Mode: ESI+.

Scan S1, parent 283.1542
strong (>30%): 107.0856 [C8H11+] 125.0962 [C8H13O+] 149.0599 [C9H9O2+] 181.1224 [C11H17O2+] 223.1330 [C13H19O3+ (C2H4O2 lost)]
medium (5-30%): 83.0857 [C6H11+] 85.0286 [C4H5O2+] 139.0755 [C8H11O2+] 139.1118 [C9H15O+] 141.0547 [C7H9O3+] 145.1013 [C11H13+] 187.1119 [C13H15O+ (C2H8O4 lost)] 205.1225 [C13H17O2+ (C2H6O3 lost)] 209.0808 [C11H13O4+ (C4H10O lost)]
Call: Ion C15H23O5+, likely [M+H]+ of C15H22O5; structure open. It comes off at 472 s.

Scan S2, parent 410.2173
strong (>30%): 257.1174 271.1329 299.1644 [C19H23O3+] 303.1227 317.1380 [C18H21O5+ (C3H11NO2 lost)] 317.1749 [C19H25O4+ (C2H7NO3 lost)] 335.1484 [C18H23O6+ (C3H9NO lost)] 345.1325 345.1700 [C20H25O5+ (CH7NO2 lost)] 363.1434 363.1814 [C20H27O6+ (CH5NO lost)] 377.1583 377.1971 395.1689
Call: Ion C21H32NO7+, likely [M+NH4]+ of C21H28O7; structure open. This scan alone may not settle the call. It comes off at 474 s.

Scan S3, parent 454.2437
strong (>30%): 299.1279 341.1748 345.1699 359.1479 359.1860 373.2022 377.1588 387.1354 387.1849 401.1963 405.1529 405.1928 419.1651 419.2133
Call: Ion formula C23H36NO8+; adduct and structure open. It comes off at 476 s.

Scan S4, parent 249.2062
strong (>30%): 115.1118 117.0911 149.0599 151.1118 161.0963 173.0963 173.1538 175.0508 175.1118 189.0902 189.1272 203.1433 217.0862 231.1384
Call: Ion C13H29O4+, likely [M+H]+ of C13H28O4; structure open. Much of the strong signal is not assigned to this ion. It comes off at 478 s.

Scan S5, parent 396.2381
strong (>30%): 83.0494 [C5H7O+] 241.1227 259.1335 269.1174 273.1486 301.1437 [C18H21O4+ (C3H13NO2 lost)] 319.1542 [C18H23O5+ (C3H11NO lost)] 329.1381 329.1754 [C20H25O4+ (CH9NO2 lost)] 333.1694 [C19H25O5+ (C2H9NO lost)] 347.1490 361.1641 361.2021 [C21H29O5+ (H2O + NH3 lost)] 379.1749
Call: Ion C21H34NO6+, likely [M+NH4]+ of C21H30O6; structure open. This scan alone may not settle the call. It comes off at 482 s.

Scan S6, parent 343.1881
strong (>30%): 83.0857 [C6H11+] 98.9843 [H4O4P+] 101.0963 [C6H13O+] 125.0000 [C2H6O4P+] 143.0106 [C2H8O5P+] 243.0995 [C8H20O6P+] 343.1898 [C14H32O7P+ (precursor)]
medium (5-30%): 89.0598 [C4H9O2+] 97.0650 [C6H9O+] 107.0857 [C8H11+] 121.1013 [C9H13+] 173.0961 [C12H13O+] 199.0733 [C6H16O5P+] 233.1165
Call: Tentatively bis(2-butoxyethyl) 2-hydroxyethyl phosphate, CCCCOCCOP(=O)(OCCO)OCCOCCCC or a related isomer (C14H31O7P, [M+H]+). It comes off at 484 s.
Possible structures for C14H31O7P [M+H]+ (probability): 0.18 bis(2-butoxyethyl) 2-hydroxyethyl phosphate, CCCCOCCOP(=O)(OCCO)OCCOCCCC; 0.82 not listed

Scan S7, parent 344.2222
strong (>30%): 165.0912 [C10H13O2+] 185.0963 [C13H13O+] 207.1017 [C12H15O3+] 344.2228 [C21H30NO3+ (precursor)]
medium (5-30%): 98.0601 [C5H8NO+] 123.0805 [C8H11O+] 137.0962 [C9H13O+] 157.1015 [C12H13+] 202.1227 [C13H16NO+] 225.1120 277.1439 295.1177 295.1542 327.1442
Call: Ion formula probably C21H30NO3+. It comes off at 484 s.

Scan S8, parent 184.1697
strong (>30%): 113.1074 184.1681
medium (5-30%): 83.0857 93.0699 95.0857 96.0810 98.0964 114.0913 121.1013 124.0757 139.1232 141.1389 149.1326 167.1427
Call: Ion formula C11H22NO+; adduct and structure open. It comes off at 490 s.

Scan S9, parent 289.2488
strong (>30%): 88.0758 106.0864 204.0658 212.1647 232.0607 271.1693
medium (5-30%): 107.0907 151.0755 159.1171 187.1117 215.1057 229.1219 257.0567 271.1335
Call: Ion C15H33N2O3+, likely [M+NH4]+ of C15H29NO3; structure open. It comes off at 491 s.

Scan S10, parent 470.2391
strong (>30%): 109.0647 [C7H9O+] 119.0856 [C9H11+] 283.1325 315.1225 325.1434 [C20H21O4+] 343.1541 [C20H23O5+] 357.1698 [C21H25O5+] 361.1649 [C20H25O6+] 375.1823 389.1591 [C21H25O7+ (C2H11NO2 lost)] 403.1731 421.1450 421.1931 435.1992
Call: Ion C23H36NO9+, likely [M+NH4]+ of C23H32O9; structure open. It comes off at 493 s.

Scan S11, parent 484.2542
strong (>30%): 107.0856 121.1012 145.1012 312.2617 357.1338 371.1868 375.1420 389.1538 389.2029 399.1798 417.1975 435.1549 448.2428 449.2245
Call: Ion formula probably C24H38NO9+. It comes off at 495 s.

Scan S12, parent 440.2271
strong (>30%): 267.1378 285.1487 295.1327 [C19H19O3+] 313.1435 [C19H21O4+] 327.1590 [C20H23O4+] 331.1546 [C19H23O5+] 345.1699 [C20H25O5+ (C2H9NO3 lost)] 359.1487 [C20H23O6+ (C2H11NO2 lost)] 359.1860 [C21H27O5+ (CH7NO3 lost)] 363.1801 [C20H27O6+ (C2H7NO2 lost)] 373.1650 [C21H25O6+ (CH9NO2 lost)] 391.1770 405.1903 [C22H29O7+ (H2O + NH3 lost)] 423.2034
Call: Ion C22H34NO8+, likely [M+NH4]+ of C22H30O8; structure open. It comes off at 495 s.

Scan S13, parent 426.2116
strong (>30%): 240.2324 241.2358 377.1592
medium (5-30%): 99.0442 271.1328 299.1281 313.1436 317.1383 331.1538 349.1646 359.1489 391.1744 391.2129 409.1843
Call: Ion formula probably C21H32NO8+. This scan alone may not settle the call. It comes off at 496 s.

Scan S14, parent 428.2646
strong (>30%): 165.0912 [C10H13O2+] 197.1172 [C11H17O3+]
medium (5-30%): 83.0493 [C5H7O+] 95.0492 [C6H7O+] 95.0856 [C7H11+] 107.0856 [C8H11+] 109.0649 [C7H9O+] 123.0805 [C8H11O+] 125.0598 [C7H9O2+] 137.0962 [C9H13O+] 139.1119 [C9H15O+] 157.0861 [C8H13O3+] 189.0910 [C12H13O2+] 214.1440 [C11H20NO3+]
Call: Ion C22H38NO7+, likely [M+H]+ of C22H37NO7; structure open. It comes off at 498 s.

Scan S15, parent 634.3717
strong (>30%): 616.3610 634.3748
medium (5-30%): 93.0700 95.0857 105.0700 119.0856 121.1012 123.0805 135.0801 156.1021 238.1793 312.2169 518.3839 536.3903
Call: Neutral losses: H2O to 616.3610. Small ions: 156.1021 C8H14NO2+, 123.0805 C8H11O+, 121.1012 C9H13+, 119.0856 C9H11+, 105.0700 C8H9+, 95.0857 C7H11+, 93.0700 C7H9+. No confident formula. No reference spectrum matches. It comes off at 499 s.

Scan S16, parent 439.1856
strong (>30%): 323.1389 [C19H19N2O3+] 361.1573 365.1498 [C21H21N2O4+ (C3H6O2 lost)] 397.1755 [C22H25N2O5+ (C2H2O lost)]
medium (5-30%): 95.0492 [C6H7O+] 107.0857 [C8H11+] 121.1013 [C9H13+] 123.0807 [C8H11O+] 135.0808 [C9H11O+] 147.0804 [C10H11O+] 311.1346 389.1533 407.1620 421.1767 [C24H25N2O5+ (H2O lost)]
Call: Ion C24H27N2O6+, likely [M+H]+ of C24H26N2O6; structure open. This scan alone may not settle the call. It comes off at 499 s.

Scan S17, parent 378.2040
strong (>30%): 179.1069 [C11H15O2+] 205.1225 [C13H17O2+] 235.1695 [C15H23O2+] 261.1851 [C17H25O2+] 271.1700 289.1798 343.1659 361.1685
medium (5-30%): 107.0856 [C8H11+] 207.1379 [C13H19O2+] 233.1173 243.1746 [C17H23O+] 307.1902 325.1548
Call: Ion formula probably C18H33ClNO5+. It comes off at 500 s.

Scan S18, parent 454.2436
strong (>30%): 107.0857 [C8H11+] 166.0863 [C9H12NO2+] 327.1593 [C20H23O4+] 341.1752 [C21H25O4+] 345.1325 345.1701 [C20H25O5+] 359.1859 [C21H27O5+ (C2H9NO3 lost)] 373.2029 377.1551 387.1818 401.1967 [C23H29O6+ (2 H2O + NH3 lost)] 405.1522 405.1981 419.2112
Call: Ion formula C23H36NO8+; adduct and structure open. It comes off at 502 s.

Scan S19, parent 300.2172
strong (>30%): 109.1013 [C8H13+] 115.0755 [C6H11O2+] 121.1014 [C9H13+] 123.0807 [C8H11O+] 145.1014 [C11H13+] 163.1120 [C11H15O+] 191.1066 205.1229 [C13H17O2+ (C3H13NO2 lost)] 223.1331 [C13H19O3+ (C3H11NO lost)] 233.1178 237.1485 [C14H21O3+ (C2H9NO lost)] 251.1280 265.1439 283.1542
Call: Ion formula probably C16H30NO4+. This ion alone may not settle the call. It comes off at 503 s.

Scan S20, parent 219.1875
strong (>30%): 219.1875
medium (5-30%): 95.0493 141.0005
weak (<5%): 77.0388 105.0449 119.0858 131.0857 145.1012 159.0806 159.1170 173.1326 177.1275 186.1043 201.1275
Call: Small ions: 173.1326 C13H17+, 159.1170 C12H15+, 145.1012 C11H13+, 131.0857 C10H11+, 105.0449 C6H5N2+, 77.0388 C6H5+. No confident formula. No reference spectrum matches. It comes off at 504 s.

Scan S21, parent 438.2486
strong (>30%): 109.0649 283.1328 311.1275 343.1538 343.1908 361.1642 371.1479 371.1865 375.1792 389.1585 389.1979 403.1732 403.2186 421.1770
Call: Ion C23H36NO7+, likely [M+NH4]+ of C23H32O7; structure open. It comes off at 508 s.

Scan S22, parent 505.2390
strong (>30%): 139.0156 305.2115 [C19H29O3+]
medium (5-30%): 79.0545 [C6H7+] 81.0701 [C6H9+] 91.0544 [C7H7+] 93.0700 [C7H9+] 95.0856 [C7H11+] 105.0700 [C8H9+] 107.0857 [C8H11+] 119.0857 [C9H11+] 121.1013 [C9H13+] 133.1014 [C10H13+] 213.0526 [C11H10NaO3+] 425.2090
Call: Ion formula probably C25H38NaO9+. This ion alone may not settle the call. It comes off at 515 s.

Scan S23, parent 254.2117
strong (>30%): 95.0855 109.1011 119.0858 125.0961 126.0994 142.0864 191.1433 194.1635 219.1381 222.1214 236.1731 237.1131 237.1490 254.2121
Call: Ion formula C15H28NO2+; adduct and structure open. This scan alone may not settle the call. It comes off at 521 s.

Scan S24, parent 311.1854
strong (>30%): 101.0598 [C5H9O2+] 129.0547 [C6H9O3+] 137.0963 [C9H13O+] 140.1434 172.1697 191.1068 [C12H15O2+] 219.1017 233.1539 [C15H21O2+ (C2H6O3 lost)] 237.1116 [C13H17O4+ (C4H10O lost)] 247.1695 [C16H23O2+ (CH2O2 + H2O lost)] 261.1487 [C16H21O3+ (CH6O2 lost)] 275.1642 [C17H23O3+ (2 H2O lost)] 279.1594 [C16H23O4+ (CH4O lost)] 293.1765
Call: Ion C17H27O5+, likely [M+H]+ of C17H26O5; structure open. It comes off at 527 s.

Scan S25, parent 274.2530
strong (>30%): 81.0701 [C6H9+] 95.0856 [C7H11+] 164.1436 [C11H18N+] 274.2527 [C19H32N+ (precursor)]
medium (5-30%): 93.0700 [C7H9+] 105.0700 [C8H9+] 107.0856 [C8H11+] 109.1013 [C8H13+] 119.0856 [C9H11+] 121.1013 [C9H13+] 133.1013 [C10H13+] 138.1279 [C9H16N+] 147.1170 [C11H15+] 198.1855
Call: Ion C19H32N+, likely [M+H]+ of C19H31N; structure open. It comes off at 532 s.

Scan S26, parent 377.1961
strong (>30%): 281.1541 [C19H21O2+ (C2H8O4 lost)] 285.1487 [C18H21O3+ (C3H8O3 lost)] 299.1641 [C19H23O3+ (C2H6O3 lost)] 327.1593 [C20H23O4+ (CH6O2 lost)] 345.1677 359.1852 [C21H27O5+ (H2O lost)] 377.1951 [C21H29O6+ (precursor)]
medium (5-30%): 107.0857 [C8H11+] 119.0857 [C9H11+] 157.1010 [C12H13+] 173.0964 [C12H13O+] 229.1223 [C15H17O2+] 257.1541 [C17H21O2+] 317.1746 [C19H25O4+ (C2H4O2 lost)]
Call: Ion C21H29O6+, likely [M+H]+ of C21H28O6; structure open. Class: Prenol lipids. It comes off at 532 s.

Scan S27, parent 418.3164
strong (>30%): 99.0442 [C5H7O2+] 107.0856 [C8H11+] 283.1702 301.1801 329.1746 337.1578 347.1849 355.1643 365.1518 383.1631 401.1699 418.3164 [C22H44NO6+ (precursor)]
medium (5-30%): 161.0962 [C11H13O+] 236.1493 [C10H22NO5+]
Call: Ion formula probably C22H44NO6+. This scan alone may not settle the call. It comes off at 535 s.

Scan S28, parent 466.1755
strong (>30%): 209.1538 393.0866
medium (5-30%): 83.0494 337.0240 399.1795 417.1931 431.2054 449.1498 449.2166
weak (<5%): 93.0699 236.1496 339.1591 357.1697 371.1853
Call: Neutral losses: NH3 to 449.1498. Small ions: 83.0494 C5H7O+. No confident formula. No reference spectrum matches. It comes off at 536 s.

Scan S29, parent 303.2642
strong (>30%): 226.1804 [C13H24NO2+ (C3H11NO lost)]
medium (5-30%): 121.1013 [C9H13+] 163.1483 [C12H19+] 180.1748 203.1432 208.1700 [C13H22NO+ (C3H13NO2 lost)] 221.1538 231.1382 243.1380 249.1488 258.2066 [C14H28NO3+ (C2H7N lost)] 259.1907 271.1335 285.1491
Call: Ion formula probably C16H35N2O3+. It comes off at 539 s.

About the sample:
Source given for the study: Ocean Environmental Samples
Mass spectrometer: Q Exactive
This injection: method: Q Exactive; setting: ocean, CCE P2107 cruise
Data set: 220420 CCEP2107JA EnvMetabOrbi
Tags: Ocean
Accession: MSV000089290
